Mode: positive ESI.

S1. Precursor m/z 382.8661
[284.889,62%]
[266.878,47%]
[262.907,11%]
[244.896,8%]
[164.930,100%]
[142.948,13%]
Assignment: Reads as inorganic or metal-containing ion.

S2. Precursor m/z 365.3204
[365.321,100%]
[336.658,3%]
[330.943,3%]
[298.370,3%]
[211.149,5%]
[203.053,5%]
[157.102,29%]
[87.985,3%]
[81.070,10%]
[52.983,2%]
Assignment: Formula candidates: C27H41+, score 0.59. Assuming C27H41+: assigned ions: 211.149 C16H19+, 157.102 C12H13+, 81.070 C6H9+.

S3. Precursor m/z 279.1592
[180.904,3%]
[167.034,2%]
[149.023,100%] = C8H5O3+ (C8H18O lost)
[57.070,6%] = C4H9+
Assignment: [M+H]+ of C16H22O4; best candidate, uncertain: MEHP, CCCCC(CC)COC(=O)c1ccccc1C(=O)O. Class: Benzene and substituted derivatives.
Candidates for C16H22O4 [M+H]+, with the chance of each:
- MEHP, CCCCC(CC)COC(=O)c1ccccc1C(=O)O (0.65)
- Octyl hydrogen phthalate, CCCCCCCCOC(=O)c1ccccc1C(=O)O (0.04)
- something else (0.31)

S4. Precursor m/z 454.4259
[454.426,4%] = C28H56NO3+ (precursor)
[436.415,72%] = C28H54NO2+ (H2O lost)
[270.315,14%] = C18H40N+ (C10H16O3 lost)
[268.300,3%]
[226.180,4%]
[184.133,100%] = C10H18NO2+
[166.123,63%] = C10H16NO+
[138.127,13%] = C9H16N+
[85.101,10%] = C6H13+
[71.086,15%] = C5H11+
[57.070,9%] = C4H9+
Assignment: Tentatively 10-(octadecylamino)-10-oxodecanoic acid, CCCCCCCCCCCCCCCCCCNC(=O)CCCCCCCCC(=O)O or a related isomer (C28H55NO3, [M+H]+). Class: Fatty Acyls.
Candidates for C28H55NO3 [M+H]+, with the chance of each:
- 10-(octadecylamino)-10-oxodecanoic acid, CCCCCCCCCCCCCCCCCCNC(=O)CCCCCCCCC(=O)O (0.70)
- something else (0.30)

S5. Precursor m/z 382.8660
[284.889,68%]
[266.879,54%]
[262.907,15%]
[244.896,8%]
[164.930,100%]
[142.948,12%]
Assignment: Reads as inorganic or metal-containing ion.

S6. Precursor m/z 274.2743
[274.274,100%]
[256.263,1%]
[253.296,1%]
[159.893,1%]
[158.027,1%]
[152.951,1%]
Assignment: Ion formula C16H36NO2+; adduct and structure open.

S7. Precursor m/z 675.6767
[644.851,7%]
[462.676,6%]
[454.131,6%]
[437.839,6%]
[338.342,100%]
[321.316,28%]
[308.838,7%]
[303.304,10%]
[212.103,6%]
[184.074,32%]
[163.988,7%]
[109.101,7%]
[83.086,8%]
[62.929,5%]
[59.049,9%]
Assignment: The ion at 338.342 would be the monomer if this is a proton-bound dimer. By mass alone: 109.101 C8H13+, 83.086 C6H11+, 59.049 C3H7O+.

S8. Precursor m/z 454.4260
[454.427,4%] = C28H56NO3+ (precursor)
[451.315,2%]
[436.416,79%] = C28H54NO2+ (H2O lost)
[408.421,3%]
[347.676,2%]
[270.316,17%] = C18H40N+ (C10H16O3 lost)
[268.301,9%] = C18H38N+ (C10H18O3 lost)
[226.180,3%]
[184.133,100%] = C10H18NO2+
[166.123,70%] = C10H16NO+
[139.126,2%]
[138.128,14%] = C9H16N+
[85.101,11%] = C6H13+
[71.086,11%] = C5H11+
[57.070,10%] = C4H9+
Assignment: Tentatively 10-(octadecylamino)-10-oxodecanoic acid, CCCCCCCCCCCCCCCCCCNC(=O)CCCCCCCCC(=O)O or a related isomer (C28H55NO3, [M+H]+). Class: Fatty Acyls.
Candidates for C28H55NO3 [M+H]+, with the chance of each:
- 10-(octadecylamino)-10-oxodecanoic acid, CCCCCCCCCCCCCCCCCCNC(=O)CCCCCCCCC(=O)O (0.70)
- something else (0.30)

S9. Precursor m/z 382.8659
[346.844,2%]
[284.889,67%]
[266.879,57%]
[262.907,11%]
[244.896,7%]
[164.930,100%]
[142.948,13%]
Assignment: Reads as inorganic or metal-containing ion.

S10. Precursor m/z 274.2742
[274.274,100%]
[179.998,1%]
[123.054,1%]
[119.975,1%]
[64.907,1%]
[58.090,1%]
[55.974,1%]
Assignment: Tentative composition C16H36NO2+.

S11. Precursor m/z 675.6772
[575.336,8%]
[338.342,100%] = C22H44NO+
[321.314,26%] = C22H41O+
[243.017,8%]
[184.075,13%]
[123.868,6%]
[121.950,8%]
[114.970,6%]
[78.062,7%]
Assignment: Likely the lipid FA 22:1 amide (C22H43NO, [2M+H]+). This ion alone may not settle the call.

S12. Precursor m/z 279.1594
[180.904,3%]
[167.034,2%]
[149.023,100%] = C8H5O3+ (C8H18O lost)
[57.070,6%] = C4H9+
Assignment: C16H23O4+; most likely C16H22O4 as [M+H]+. No structure assigned. Class: Benzene and substituted derivatives.
Candidates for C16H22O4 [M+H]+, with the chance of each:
- Dibutyl phthalate, CCCCOC(=O)c1ccccc1C(=O)OCCCC (0.41)
- Octyl hydrogen phthalate, CCCCCCCCOC(=O)c1ccccc1C(=O)O (0.12)
- Diisobutyl phthalate, CC(C)COC(=O)c1ccccc1C(=O)OCC(C)C (0.07)
- Butyl isobutyl phthalate, CCCCOC(=O)c1ccccc1C(=O)OCC(C)C (0.05)
- something else (0.35)

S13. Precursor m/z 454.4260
[454.424,10%] = C28H56NO3+ (precursor)
[436.415,84%] = C28H54NO2+ (H2O lost)
[408.419,3%]
[276.861,3%]
[270.316,17%] = C18H40N+ (C10H16O3 lost)
[226.179,4%]
[216.089,3%]
[184.133,100%] = C10H18NO2+
[166.123,74%] = C10H16NO+
[138.128,17%] = C9H16N+
[88.883,3%]
[85.101,11%] = C6H13+
[71.086,15%] = C5H11+
[64.939,2%]
[57.070,6%] = C4H9+
Assignment: Tentatively 10-(octadecylamino)-10-oxodecanoic acid, CCCCCCCCCCCCCCCCCCNC(=O)CCCCCCCCC(=O)O or a related isomer (C28H55NO3, [M+H]+). Class: Fatty Acyls.
Candidates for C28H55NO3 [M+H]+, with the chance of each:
- 10-(octadecylamino)-10-oxodecanoic acid, CCCCCCCCCCCCCCCCCCNC(=O)CCCCCCCCC(=O)O (0.70)
- something else (0.30)

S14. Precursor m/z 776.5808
[603.866,4%]
[594.546,4%] = C37H72NO4+ (C5H11O5P lost)
[528.606,3%]
[470.527,4%]
[292.092,4%]
[197.179,4%]
[184.073,100%] = C5H15NO4P+
Assignment: Tentatively the lipid PC 34:1;O (C42H82NO9P, [M+H]+).

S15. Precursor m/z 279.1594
[180.905,3%]
[167.034,3%]
[149.024,100%] = C8H5O3+ (C8H18O lost)
[57.070,4%]
Assignment: [M+H]+ of C16H22O4; best candidate, uncertain: MEHP, CCCCC(CC)COC(=O)c1ccccc1C(=O)O. Class: Benzene and substituted derivatives.
Candidates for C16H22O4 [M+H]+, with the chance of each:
- MEHP, CCCCC(CC)COC(=O)c1ccccc1C(=O)O (0.65)
- Octyl hydrogen phthalate, CCCCCCCCOC(=O)c1ccccc1C(=O)O (0.04)
- something else (0.31)

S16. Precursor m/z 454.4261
[436.415,76%] = C28H54NO2+ (H2O lost)
[422.380,4%]
[407.726,4%]
[270.316,17%] = C18H40N+ (C10H16O3 lost)
[268.301,6%] = C18H38N+ (C10H18O3 lost)
[184.133,100%] = C10H18NO2+
[166.123,69%] = C10H16NO+
[159.056,3%]
[138.128,17%] = C9H16N+
[85.101,6%] = C6H13+
[77.893,3%]
[71.086,16%] = C5H11+
[57.070,4%] = C4H9+
[54.010,2%]
Assignment: Tentatively 10-(octadecylamino)-10-oxodecanoic acid, CCCCCCCCCCCCCCCCCCNC(=O)CCCCCCCCC(=O)O or a related isomer (C28H55NO3, [M+H]+). Class: Fatty Acyls.
Candidates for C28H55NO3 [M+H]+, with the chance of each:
- 10-(octadecylamino)-10-oxodecanoic acid, CCCCCCCCCCCCCCCCCCNC(=O)CCCCCCCCC(=O)O (0.70)
- something else (0.30)

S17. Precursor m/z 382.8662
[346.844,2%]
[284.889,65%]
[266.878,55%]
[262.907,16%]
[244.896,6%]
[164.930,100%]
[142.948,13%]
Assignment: Reads as inorganic or metal-containing ion.

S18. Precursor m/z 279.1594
[180.904,5%]
[167.034,3%]
[149.024,100%] = C8H5O3+ (C8H18O lost)
[57.070,5%] = C4H9+
Assignment: [M+H]+ of C16H22O4; best candidate, uncertain: MEHP, CCCCC(CC)COC(=O)c1ccccc1C(=O)O.
Candidates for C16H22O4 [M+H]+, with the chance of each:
- MEHP, CCCCC(CC)COC(=O)c1ccccc1C(=O)O (0.66)
- Octyl hydrogen phthalate, CCCCCCCCOC(=O)c1ccccc1C(=O)O (0.04)
- something else (0.30)

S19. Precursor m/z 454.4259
[436.416,78%] = C28H54NO2+ (H2O lost)
[427.255,4%]
[408.422,4%] = C27H54NO+ (CH2O2 lost)
[363.798,4%]
[360.821,4%]
[325.766,4%]
[270.316,17%] = C18H40N+ (C10H16O3 lost)
[268.300,4%]
[184.133,100%] = C10H18NO2+
[176.968,3%]
[166.123,63%] = C10H16NO+
[138.128,15%] = C9H16N+
[85.102,4%]
[71.086,8%] = C5H11+
[57.070,7%] = C4H9+
Assignment: Tentatively 10-(octadecylamino)-10-oxodecanoic acid, CCCCCCCCCCCCCCCCCCNC(=O)CCCCCCCCC(=O)O or a related isomer (C28H55NO3, [M+H]+). Class: Fatty Acyls.
Candidates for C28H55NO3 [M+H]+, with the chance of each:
- 10-(octadecylamino)-10-oxodecanoic acid, CCCCCCCCCCCCCCCCCCNC(=O)CCCCCCCCC(=O)O (0.70)
- something else (0.30)

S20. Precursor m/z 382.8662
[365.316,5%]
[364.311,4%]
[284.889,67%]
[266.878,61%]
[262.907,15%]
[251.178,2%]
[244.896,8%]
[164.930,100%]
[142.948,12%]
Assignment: Reads as inorganic or metal-containing ion.

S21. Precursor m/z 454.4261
[436.415,77%] = C28H54NO2+ (H2O lost)
[286.284,4%]
[276.134,4%]
[270.315,7%] = C18H40N+ (C10H16O3 lost)
[184.133,100%] = C10H18NO2+
[181.843,5%]
[166.123,70%] = C10H16NO+
[138.128,16%] = C9H16N+
[99.908,4%]
[85.101,6%] = C6H13+
[71.086,17%] = C5H11+
[57.070,4%] = C4H9+
[52.930,3%]
Assignment: Tentatively 10-(octadecylamino)-10-oxodecanoic acid, CCCCCCCCCCCCCCCCCCNC(=O)CCCCCCCCC(=O)O or a related isomer (C28H55NO3, [M+H]+). Class: Fatty Acyls.
Candidates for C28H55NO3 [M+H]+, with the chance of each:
- 10-(octadecylamino)-10-oxodecanoic acid, CCCCCCCCCCCCCCCCCCNC(=O)CCCCCCCCC(=O)O (0.70)
- something else (0.30)

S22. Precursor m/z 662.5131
[285.070,3%]
[227.932,2%]
[184.073,100%] = C5H15NO4P+
[59.050,9%] = C3H7O+
Assignment: Likely the lipid PC O-28:1 (C36H72NO7P, [M+H]+).

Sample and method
Source: Homo sapiens
Acquired on: Thermo Q Exactive Orbitrap
Preparation in this study: Monophasic extraction from cell plates with butanol-methanol 1:1; reversed-phase Acquity CSH C18 (100 x 2.1 mm, 1.7 um) LC, Thermo Q Exactive Orbitrap, positive mode.
This injection: extract: butanol-methanol 1:1; material: prostate cancer cells; genotype: wild type control; strain: 22Rv1; condition: 22rv1_CTL
Study: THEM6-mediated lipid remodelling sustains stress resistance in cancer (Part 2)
